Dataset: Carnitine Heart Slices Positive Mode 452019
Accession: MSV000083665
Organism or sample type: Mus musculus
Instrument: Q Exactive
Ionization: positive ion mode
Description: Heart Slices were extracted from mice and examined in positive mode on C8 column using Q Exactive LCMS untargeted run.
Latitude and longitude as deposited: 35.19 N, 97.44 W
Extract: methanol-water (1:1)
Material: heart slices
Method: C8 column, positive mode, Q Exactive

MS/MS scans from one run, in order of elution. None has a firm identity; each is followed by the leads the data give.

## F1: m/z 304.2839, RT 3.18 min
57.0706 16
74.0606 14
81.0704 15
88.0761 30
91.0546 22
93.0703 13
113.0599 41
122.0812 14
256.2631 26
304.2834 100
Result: Candidate ion formulas, none certain: C17H38NO3+ (100% of fragment height). Under C17H38NO3+: peaks explained: 256.2631 C16H34NO+, 122.0812 C4H12NO3+, 113.0599 C6H9O2+, 93.0703 C7H9+, 91.0546 C7H7+, 88.0761 C4H10NO+, 81.0704 C6H9+, 74.0606 C3H8NO+, 57.0706 C4H9+. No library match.

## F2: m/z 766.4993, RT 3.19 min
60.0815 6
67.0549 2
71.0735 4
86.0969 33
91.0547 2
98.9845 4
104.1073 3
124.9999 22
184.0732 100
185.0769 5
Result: Tentatively the lipid PC 34:6;O (C42H72NO9P, [M+H]+). Estimated probability 0.67.
Peak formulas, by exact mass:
  60.0815 = C3H10N+
  86.0969 = C5H12N+
  124.9999 = C2H6O4P+
  184.0732 = C5H15NO4P+

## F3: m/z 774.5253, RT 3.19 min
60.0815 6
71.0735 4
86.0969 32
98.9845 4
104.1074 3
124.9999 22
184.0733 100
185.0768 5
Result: Fragments with one fitting formula: 86.0969 C5H12N+, 60.0815 C3H10N+. Formula: undetermined. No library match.

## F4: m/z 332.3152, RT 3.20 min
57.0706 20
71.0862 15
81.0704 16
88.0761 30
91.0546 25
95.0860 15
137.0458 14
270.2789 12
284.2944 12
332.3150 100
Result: Best ion formula, uncertain: C19H42NO3+. The call may need more than this one scan. Estimated probability 0.73.
Peak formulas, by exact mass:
  57.0706 = C4H9+
  71.0862 = C5H11+
  81.0704 = C6H9+
  88.0761 = C4H10NO+
  91.0546 = C7H7+
  95.0860 = C7H11+
  270.2789 = C17H36NO+ (C2H6O2 lost)
  284.2944 = C18H38NO+ (CH4O2 lost)
  332.3150 = C19H42NO3+ (precursor)

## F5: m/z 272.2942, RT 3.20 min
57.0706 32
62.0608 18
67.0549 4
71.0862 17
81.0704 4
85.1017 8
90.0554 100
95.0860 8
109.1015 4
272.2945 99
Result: Best ion formula, uncertain: C17H38NO+.

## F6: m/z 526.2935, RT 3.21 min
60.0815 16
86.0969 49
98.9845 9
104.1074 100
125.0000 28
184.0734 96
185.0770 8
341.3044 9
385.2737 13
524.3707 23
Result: Fragments with one fitting formula: 104.1074 C5H14NO+, 86.0969 C5H12N+, 60.0815 C3H10N+. Possible markers: 104.1074 (choline). Candidate ion formulas, none certain: C27H45NO7P+ (84% of fragment height). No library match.

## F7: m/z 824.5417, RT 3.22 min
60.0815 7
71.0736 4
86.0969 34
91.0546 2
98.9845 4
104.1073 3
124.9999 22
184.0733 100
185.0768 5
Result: Best ion formula, uncertain: C45H79NO10P+.
Peak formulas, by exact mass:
  60.0815 = C3H10N+
  86.0969 = C5H12N+
  124.9999 = C2H6O4P+
  184.0733 = C5H15NO4P+

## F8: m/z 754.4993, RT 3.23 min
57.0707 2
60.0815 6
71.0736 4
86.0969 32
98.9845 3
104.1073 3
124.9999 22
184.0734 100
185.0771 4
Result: Candidate ion formulas, none certain: C41H73NO9P+ (90% of fragment height). The first would be C41H72NO9P as [M+H]+. Under C41H73NO9P+: main product ions: 184.0734 C5H15NO4P+, 124.9999 C2H6O4P+, 86.0969 C5H12N+, 60.0815 C3H10N+. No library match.

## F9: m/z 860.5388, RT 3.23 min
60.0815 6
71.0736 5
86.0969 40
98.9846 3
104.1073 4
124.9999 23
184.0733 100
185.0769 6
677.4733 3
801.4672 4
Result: Best ion formula, uncertain: C46H80NNaO10P+. This ion alone may not settle the call. Estimated probability 0.71.
Peak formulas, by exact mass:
  60.0815 = C3H10N+
  86.0969 = C5H12N+
  801.4672 = C43H71NaO10P+ (C3H9N lost)

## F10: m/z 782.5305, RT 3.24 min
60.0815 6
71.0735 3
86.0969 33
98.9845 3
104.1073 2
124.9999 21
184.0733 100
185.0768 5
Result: Best ion formula, uncertain: C43H77NO9P+.
Peak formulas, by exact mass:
  60.0815 = C3H10N+
  86.0969 = C5H12N+
  124.9999 = C2H6O4P+
  184.0733 = C5H15NO4P+

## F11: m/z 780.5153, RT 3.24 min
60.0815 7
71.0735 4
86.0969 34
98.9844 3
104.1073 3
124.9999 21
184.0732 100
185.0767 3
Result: Fragments with one fitting formula: 86.0969 C5H12N+, 60.0815 C3H10N+. Formula: undetermined. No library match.

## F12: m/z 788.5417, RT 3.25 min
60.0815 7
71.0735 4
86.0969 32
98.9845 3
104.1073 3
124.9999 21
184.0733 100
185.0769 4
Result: Likely the lipid PS 36:2 (C42H78NO10P, [M+H]+). Estimated probability 0.85.
Peak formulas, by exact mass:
  60.0815 = C3H10N+
  86.0969 = C5H12N+
  124.9999 = C2H6O4P+
  184.0733 = C5H15NO4P+

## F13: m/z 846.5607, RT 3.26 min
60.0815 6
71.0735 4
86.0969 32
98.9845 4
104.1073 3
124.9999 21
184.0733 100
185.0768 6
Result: Tentatively the lipid PC 40:7;O2 (C48H82NO10P, [M+H-H2O]+). Estimated probability 0.67.
Peak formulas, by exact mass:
  60.0815 = C3H10N+
  86.0969 = C5H12N+
  124.9999 = C2H6O4P+
  184.0733 = C5H15NO4P+

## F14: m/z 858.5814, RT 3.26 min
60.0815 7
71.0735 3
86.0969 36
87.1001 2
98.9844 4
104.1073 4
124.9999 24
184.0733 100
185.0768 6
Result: Best ion formula, uncertain: C46H85NO11P+. Class: Glycerophospholipids. Estimated probability 0.80.
Peak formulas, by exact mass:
  60.0815 = C3H10N+
  86.0969 = C5H12N+
  124.9999 = C2H6O4P+
  184.0733 = C5H15NO4P+

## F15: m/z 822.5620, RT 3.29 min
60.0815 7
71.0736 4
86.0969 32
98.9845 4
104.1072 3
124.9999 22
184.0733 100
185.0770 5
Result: Best ion formula, uncertain: C44H82NNaO9P+. Class: Glycerophospholipids. This ion alone may not settle the call. Estimated probability 0.84.
Peak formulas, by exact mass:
  60.0815 = C3H10N+
  86.0969 = C5H12N+
